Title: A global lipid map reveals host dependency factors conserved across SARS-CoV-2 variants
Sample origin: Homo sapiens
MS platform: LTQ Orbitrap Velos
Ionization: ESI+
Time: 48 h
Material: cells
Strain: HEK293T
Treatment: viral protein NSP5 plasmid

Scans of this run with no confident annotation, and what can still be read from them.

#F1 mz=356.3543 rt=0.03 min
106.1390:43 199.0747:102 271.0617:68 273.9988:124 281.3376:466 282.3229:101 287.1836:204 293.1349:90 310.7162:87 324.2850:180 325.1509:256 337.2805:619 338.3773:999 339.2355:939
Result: Tentative composition C22H46NO2+. Some main peaks are unassigned, so the spectrum may be mixed.

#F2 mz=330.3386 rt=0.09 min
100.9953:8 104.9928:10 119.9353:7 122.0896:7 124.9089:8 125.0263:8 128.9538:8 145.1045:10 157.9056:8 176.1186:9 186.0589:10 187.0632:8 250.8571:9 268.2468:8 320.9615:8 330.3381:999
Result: Tentative composition C20H44NO2+. A better scan would help confirm this.

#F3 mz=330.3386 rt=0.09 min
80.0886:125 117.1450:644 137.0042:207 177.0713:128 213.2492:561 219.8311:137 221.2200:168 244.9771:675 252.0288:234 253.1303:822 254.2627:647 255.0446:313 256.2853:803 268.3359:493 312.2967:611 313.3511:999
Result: Tentative composition C20H44NO2+. Some main peaks are unassigned, so the spectrum may be mixed.

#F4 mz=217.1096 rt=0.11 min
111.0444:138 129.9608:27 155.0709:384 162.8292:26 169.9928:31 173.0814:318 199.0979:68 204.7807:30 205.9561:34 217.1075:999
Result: By mass alone: 155.0709 C8H11O3+.

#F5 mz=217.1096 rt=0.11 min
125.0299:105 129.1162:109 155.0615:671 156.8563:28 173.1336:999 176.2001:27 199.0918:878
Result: By mass alone: 155.0615 C10H7N2+.

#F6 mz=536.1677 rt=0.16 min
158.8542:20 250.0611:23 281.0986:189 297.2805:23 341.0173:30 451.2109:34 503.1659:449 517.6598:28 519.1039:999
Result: Likely siloxane background ion. A better scan would help confirm this. Estimated probability 0.93.

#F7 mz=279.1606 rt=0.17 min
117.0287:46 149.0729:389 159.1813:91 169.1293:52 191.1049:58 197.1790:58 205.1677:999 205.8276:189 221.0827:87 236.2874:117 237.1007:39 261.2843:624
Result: Tentative composition C16H23O4+. A better scan would help confirm this. Some main peaks are unassigned, so the spectrum may be mixed.

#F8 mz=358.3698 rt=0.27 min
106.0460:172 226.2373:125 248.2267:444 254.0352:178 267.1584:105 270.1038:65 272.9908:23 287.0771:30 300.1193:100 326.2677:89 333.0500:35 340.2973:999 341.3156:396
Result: Tentative composition C22H48NO2+. Some main peaks are unassigned, so the spectrum may be mixed.
